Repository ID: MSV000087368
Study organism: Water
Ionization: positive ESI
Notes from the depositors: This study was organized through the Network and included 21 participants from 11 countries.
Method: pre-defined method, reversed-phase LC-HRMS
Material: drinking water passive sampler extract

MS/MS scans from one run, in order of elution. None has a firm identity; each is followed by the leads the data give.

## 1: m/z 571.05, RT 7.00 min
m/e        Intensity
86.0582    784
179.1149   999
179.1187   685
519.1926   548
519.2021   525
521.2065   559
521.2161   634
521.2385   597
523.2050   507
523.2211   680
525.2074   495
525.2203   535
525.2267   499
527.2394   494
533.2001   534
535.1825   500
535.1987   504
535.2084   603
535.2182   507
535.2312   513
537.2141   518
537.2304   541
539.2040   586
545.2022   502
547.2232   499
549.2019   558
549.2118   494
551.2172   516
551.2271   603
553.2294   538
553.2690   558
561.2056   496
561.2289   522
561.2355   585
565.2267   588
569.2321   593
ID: Reads as inorganic or metal-containing ion. A better scan would help confirm this.

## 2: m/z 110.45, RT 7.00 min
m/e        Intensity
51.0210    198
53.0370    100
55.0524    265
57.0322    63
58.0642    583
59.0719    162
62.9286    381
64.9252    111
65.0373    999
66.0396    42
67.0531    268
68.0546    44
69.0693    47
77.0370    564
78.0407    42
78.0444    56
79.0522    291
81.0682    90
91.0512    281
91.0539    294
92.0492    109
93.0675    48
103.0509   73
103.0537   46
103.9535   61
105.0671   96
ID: No confident formula. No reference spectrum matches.

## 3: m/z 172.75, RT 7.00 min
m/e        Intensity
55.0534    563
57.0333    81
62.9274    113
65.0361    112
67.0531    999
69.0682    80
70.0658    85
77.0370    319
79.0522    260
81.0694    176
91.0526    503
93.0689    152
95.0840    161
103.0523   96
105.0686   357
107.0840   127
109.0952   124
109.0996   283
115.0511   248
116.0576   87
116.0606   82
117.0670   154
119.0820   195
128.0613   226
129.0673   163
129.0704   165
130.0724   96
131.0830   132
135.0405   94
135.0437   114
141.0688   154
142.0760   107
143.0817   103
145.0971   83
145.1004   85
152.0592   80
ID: No confident formula. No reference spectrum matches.

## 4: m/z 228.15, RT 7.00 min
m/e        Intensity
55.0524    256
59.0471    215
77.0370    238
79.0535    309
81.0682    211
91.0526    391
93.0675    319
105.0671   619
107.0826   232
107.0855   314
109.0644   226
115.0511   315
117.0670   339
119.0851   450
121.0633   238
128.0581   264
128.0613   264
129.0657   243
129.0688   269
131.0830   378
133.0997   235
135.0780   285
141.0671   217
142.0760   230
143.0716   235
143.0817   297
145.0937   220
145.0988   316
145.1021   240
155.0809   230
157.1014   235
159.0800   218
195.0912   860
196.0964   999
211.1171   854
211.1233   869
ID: Low-mass fragments fit 157.1014 C12H13+, 107.0855 C8H11+. No confident formula. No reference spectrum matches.

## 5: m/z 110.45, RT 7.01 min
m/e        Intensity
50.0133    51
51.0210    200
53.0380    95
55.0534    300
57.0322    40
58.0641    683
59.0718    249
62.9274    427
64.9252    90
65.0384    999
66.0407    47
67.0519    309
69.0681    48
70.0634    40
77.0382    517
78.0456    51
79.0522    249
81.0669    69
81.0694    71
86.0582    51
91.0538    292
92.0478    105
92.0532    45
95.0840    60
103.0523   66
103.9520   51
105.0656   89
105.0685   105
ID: No confident formula. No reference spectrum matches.

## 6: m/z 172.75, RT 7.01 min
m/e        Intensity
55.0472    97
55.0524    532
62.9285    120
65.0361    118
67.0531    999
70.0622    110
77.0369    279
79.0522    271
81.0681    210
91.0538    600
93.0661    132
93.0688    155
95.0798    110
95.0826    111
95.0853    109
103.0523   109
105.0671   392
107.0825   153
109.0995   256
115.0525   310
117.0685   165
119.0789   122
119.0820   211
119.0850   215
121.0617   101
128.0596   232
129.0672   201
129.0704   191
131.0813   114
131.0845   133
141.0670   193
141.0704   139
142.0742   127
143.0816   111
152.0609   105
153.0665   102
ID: No confident formula. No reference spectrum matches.

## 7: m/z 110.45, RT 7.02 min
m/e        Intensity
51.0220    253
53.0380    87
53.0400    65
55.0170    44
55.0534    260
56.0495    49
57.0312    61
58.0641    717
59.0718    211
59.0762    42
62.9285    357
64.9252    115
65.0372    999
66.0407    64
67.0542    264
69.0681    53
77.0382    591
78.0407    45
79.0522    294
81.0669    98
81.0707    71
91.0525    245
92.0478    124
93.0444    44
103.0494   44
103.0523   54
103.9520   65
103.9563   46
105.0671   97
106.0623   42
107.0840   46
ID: No confident formula. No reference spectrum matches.

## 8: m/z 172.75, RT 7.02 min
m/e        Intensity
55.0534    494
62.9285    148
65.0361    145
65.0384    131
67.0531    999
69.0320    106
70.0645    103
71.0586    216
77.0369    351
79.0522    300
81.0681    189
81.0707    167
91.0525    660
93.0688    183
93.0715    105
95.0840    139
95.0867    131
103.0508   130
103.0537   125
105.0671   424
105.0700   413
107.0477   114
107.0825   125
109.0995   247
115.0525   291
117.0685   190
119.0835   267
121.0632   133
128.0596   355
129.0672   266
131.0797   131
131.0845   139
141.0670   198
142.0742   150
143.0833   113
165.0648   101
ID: No confident formula. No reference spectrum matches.

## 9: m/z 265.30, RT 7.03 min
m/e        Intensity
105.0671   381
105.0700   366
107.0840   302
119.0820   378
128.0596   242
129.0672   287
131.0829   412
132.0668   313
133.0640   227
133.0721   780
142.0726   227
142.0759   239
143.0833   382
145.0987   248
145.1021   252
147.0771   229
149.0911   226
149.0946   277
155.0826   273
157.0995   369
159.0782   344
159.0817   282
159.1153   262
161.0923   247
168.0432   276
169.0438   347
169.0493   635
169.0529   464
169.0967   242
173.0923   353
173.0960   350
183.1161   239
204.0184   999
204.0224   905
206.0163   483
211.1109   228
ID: No confident formula. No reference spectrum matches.

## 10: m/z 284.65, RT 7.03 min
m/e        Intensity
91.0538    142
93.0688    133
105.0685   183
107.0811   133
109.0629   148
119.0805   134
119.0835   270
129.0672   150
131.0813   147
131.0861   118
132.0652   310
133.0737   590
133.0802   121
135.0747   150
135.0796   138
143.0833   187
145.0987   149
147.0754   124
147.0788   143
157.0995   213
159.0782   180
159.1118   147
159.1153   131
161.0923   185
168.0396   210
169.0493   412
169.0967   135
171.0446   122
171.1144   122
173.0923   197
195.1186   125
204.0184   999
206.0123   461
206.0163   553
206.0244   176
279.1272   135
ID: No confident formula. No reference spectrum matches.

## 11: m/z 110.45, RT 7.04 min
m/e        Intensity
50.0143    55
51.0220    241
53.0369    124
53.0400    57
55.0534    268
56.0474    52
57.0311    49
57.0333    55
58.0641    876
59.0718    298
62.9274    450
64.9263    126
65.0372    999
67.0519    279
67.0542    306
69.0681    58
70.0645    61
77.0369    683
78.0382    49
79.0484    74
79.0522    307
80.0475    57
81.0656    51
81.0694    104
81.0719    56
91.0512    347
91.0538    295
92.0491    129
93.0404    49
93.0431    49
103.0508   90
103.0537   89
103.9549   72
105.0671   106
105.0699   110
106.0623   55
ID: No confident formula. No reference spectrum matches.

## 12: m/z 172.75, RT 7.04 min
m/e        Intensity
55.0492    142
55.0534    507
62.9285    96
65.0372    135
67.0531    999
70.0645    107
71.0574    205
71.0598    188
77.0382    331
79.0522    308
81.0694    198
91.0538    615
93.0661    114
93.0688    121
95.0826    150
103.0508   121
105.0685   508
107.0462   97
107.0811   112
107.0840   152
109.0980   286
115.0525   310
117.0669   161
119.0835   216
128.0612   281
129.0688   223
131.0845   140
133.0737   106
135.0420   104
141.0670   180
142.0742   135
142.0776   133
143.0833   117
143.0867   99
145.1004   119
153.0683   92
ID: No confident formula. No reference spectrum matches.

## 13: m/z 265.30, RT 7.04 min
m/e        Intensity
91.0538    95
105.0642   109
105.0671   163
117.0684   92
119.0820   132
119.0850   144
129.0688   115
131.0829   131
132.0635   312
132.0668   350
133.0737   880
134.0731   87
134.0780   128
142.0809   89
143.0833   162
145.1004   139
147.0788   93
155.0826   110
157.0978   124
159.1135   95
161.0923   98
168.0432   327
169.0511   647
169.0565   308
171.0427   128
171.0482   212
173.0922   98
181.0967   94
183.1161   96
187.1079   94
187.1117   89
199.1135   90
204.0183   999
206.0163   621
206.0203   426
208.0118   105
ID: No confident formula. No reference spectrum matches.

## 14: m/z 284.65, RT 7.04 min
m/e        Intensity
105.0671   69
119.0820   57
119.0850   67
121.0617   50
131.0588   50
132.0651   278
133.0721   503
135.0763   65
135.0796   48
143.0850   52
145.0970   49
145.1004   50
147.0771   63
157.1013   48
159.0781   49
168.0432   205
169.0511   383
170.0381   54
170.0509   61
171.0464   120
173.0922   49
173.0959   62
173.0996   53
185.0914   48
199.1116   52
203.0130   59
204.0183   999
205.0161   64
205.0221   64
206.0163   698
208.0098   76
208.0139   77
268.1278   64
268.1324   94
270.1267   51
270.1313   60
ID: No confident formula. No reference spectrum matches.

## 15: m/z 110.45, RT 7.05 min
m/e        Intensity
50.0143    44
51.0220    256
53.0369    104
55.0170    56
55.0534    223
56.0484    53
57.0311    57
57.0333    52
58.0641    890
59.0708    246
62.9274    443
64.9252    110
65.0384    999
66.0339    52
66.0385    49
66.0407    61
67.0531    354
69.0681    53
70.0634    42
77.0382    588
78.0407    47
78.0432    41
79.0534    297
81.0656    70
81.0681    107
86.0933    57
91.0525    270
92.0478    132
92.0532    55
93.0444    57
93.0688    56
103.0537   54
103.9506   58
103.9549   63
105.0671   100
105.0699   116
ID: No confident formula. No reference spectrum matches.

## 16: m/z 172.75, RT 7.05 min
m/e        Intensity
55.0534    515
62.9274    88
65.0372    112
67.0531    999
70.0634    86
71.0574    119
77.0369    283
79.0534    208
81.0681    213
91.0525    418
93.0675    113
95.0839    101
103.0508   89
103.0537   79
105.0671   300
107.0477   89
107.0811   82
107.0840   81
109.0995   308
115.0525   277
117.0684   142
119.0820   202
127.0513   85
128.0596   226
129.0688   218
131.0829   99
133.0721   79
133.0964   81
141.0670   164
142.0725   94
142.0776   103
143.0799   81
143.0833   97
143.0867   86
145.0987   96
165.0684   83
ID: No confident formula. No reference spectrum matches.
